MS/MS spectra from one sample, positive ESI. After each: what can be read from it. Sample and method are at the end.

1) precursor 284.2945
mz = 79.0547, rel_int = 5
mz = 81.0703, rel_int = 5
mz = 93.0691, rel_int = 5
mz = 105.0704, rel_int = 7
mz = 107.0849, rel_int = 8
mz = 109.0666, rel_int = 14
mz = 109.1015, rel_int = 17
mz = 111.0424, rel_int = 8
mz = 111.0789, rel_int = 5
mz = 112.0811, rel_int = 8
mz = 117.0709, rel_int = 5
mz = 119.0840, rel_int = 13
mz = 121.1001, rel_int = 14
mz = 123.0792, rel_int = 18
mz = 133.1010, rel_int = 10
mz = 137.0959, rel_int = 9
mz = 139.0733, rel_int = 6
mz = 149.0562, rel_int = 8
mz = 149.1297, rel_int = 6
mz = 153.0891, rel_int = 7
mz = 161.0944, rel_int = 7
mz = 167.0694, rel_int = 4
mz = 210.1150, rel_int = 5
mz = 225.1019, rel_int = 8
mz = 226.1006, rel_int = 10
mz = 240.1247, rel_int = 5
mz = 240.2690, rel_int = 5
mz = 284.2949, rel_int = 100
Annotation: Best ion formula, uncertain: C18H38NO+. Retention time: 6.4 min.

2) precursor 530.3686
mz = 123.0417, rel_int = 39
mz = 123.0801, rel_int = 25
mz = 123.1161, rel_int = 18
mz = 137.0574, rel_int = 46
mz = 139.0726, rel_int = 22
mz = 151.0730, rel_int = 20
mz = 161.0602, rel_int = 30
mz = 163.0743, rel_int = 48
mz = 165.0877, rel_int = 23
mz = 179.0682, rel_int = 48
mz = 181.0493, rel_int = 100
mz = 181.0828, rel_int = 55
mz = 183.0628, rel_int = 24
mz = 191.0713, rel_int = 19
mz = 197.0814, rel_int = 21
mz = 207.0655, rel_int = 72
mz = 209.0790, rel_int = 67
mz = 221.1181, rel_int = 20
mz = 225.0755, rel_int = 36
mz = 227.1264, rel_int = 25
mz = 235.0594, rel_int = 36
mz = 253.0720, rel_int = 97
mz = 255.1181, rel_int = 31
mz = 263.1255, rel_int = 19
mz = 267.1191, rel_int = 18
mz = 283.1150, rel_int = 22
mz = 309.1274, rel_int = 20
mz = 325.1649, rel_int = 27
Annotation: Best ion formula, uncertain: C28H52NO8+. This ion alone may not settle the call. Retention time: 6.4 min.

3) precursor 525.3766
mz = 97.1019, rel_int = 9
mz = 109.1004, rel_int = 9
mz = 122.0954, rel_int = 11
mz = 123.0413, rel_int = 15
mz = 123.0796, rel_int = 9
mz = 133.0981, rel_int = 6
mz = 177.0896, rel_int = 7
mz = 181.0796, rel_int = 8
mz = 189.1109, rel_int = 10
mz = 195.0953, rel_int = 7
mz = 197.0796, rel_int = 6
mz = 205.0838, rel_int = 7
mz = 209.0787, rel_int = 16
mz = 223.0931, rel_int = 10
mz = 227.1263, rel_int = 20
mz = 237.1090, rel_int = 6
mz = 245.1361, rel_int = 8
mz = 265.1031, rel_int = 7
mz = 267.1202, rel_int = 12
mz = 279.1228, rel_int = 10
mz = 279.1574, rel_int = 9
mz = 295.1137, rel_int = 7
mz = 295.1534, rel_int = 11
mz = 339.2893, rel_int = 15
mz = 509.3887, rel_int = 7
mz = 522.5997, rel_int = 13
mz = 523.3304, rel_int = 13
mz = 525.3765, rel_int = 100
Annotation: Low-mass fragments fit 122.0954 C8H12N+, 109.1004 C8H13+. Retention time: 6.3 min.

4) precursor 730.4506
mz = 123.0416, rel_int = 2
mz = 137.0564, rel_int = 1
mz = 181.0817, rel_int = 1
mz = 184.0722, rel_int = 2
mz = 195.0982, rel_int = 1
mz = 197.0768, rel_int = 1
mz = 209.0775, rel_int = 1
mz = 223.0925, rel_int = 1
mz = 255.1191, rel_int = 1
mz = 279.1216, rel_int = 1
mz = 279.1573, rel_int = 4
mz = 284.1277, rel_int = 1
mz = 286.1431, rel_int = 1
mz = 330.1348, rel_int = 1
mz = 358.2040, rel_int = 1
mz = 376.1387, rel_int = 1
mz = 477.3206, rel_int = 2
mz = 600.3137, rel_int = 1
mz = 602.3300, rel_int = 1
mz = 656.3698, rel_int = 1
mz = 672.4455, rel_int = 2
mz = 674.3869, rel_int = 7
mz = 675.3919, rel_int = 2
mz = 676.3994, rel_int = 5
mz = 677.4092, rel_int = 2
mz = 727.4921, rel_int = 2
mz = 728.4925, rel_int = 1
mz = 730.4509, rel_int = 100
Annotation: Ranked ion formulas (unconfirmed): C39H65NNaO10+ (score 0.18, explains 87%). Losses from the precursor: C4H8 to 674.3869. Retention time: 6.7 min.

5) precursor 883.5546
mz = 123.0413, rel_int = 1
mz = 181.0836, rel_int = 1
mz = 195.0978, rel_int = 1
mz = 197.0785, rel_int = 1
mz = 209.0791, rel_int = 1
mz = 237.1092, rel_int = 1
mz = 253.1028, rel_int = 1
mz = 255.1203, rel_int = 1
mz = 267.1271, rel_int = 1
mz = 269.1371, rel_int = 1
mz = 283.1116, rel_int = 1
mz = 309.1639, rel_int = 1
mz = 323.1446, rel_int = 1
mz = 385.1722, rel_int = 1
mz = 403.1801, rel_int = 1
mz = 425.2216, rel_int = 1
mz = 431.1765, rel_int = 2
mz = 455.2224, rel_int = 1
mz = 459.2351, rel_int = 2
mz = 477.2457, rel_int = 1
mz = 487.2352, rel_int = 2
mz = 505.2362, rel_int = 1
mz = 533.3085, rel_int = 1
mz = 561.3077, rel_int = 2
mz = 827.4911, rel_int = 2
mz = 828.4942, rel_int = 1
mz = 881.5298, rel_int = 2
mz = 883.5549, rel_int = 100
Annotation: Losses from the precursor: C4H8 to 827.4911. Retention time: 7.4 min.

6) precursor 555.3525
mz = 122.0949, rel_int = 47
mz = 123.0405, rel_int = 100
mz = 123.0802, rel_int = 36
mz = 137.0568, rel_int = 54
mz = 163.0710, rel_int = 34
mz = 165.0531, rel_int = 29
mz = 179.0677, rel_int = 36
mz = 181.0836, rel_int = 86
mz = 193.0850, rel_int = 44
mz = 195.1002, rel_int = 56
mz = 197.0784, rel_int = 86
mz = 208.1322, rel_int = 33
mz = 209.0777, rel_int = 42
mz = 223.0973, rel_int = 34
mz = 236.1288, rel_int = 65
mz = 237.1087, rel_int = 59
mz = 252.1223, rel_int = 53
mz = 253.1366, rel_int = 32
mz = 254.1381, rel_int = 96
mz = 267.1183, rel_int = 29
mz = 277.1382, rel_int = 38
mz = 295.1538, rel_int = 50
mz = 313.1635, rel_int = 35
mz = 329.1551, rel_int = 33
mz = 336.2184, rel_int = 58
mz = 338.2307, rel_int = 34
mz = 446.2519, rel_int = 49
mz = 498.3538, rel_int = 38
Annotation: Not annotated. Retention time: 6.7 min.

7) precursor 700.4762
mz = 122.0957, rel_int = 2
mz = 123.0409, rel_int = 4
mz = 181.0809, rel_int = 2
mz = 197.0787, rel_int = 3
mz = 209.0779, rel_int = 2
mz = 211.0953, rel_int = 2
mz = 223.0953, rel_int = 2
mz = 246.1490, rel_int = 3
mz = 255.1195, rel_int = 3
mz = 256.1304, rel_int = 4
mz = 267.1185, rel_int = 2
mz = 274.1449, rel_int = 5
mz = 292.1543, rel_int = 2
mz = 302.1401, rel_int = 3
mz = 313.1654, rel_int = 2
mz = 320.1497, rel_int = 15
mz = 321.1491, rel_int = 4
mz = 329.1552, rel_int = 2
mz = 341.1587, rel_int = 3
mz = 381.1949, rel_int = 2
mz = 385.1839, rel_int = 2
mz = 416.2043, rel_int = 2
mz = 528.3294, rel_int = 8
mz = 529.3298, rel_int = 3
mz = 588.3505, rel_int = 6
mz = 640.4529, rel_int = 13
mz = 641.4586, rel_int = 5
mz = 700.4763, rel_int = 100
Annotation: Losses from the precursor: C2H4O2 to 640.4529. Low-mass fragments fit 122.0957 C8H12N+. Retention time: 7.2 min.

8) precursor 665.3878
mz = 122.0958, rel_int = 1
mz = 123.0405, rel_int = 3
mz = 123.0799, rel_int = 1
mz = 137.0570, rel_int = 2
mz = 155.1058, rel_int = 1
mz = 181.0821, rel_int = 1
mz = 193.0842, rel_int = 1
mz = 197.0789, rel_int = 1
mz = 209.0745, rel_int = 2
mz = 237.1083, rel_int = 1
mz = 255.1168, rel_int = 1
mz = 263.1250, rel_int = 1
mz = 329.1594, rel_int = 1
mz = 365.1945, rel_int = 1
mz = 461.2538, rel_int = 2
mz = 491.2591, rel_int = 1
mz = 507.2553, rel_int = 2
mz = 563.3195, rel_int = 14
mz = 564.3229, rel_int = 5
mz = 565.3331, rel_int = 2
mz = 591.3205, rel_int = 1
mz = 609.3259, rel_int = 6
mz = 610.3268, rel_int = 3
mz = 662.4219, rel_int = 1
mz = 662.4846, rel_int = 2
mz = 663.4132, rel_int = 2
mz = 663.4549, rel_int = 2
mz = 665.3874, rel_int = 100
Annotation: Low-mass fragments fit 122.0958 C8H12N+. Retention time: 6.5 min.

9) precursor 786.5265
mz = 122.0959, rel_int = 6, annotation = C8H12N+
mz = 123.0406, rel_int = 7
mz = 137.0569, rel_int = 4
mz = 181.0836, rel_int = 5
mz = 184.0726, rel_int = 100, annotation = C5H15NO4P+
mz = 185.0766, rel_int = 5
mz = 195.0977, rel_int = 4
mz = 237.1092, rel_int = 3
mz = 255.1189, rel_int = 4
mz = 269.0807, rel_int = 15, annotation = C16H13O4+
mz = 315.1602, rel_int = 4
mz = 333.0966, rel_int = 3
mz = 343.1544, rel_int = 6
mz = 346.1659, rel_int = 9
mz = 369.1903, rel_int = 3
mz = 371.1478, rel_int = 6, annotation = C21H23O6+
mz = 385.1823, rel_int = 4
mz = 387.1970, rel_int = 3
mz = 395.1666, rel_int = 3
mz = 417.2255, rel_int = 10, annotation = C24H33O6+
mz = 445.2174, rel_int = 8, annotation = C18H38O10P+
mz = 491.2981, rel_int = 4
mz = 519.2974, rel_int = 6
mz = 519.3644, rel_int = 3
mz = 726.4905, rel_int = 8
mz = 727.5140, rel_int = 5
mz = 735.4302, rel_int = 11
mz = 784.5773, rel_int = 5
Annotation: Best ion formula, uncertain: C42H77NO10P+. Confidence 0.59. Retention time: 7.2 min.

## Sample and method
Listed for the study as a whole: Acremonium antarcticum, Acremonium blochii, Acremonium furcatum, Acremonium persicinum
Acquired on: impact HD
Preparation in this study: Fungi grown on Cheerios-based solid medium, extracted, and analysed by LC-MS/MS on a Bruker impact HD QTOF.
Material: fungal culture extract
Medium: Cheerios-based medium
Title: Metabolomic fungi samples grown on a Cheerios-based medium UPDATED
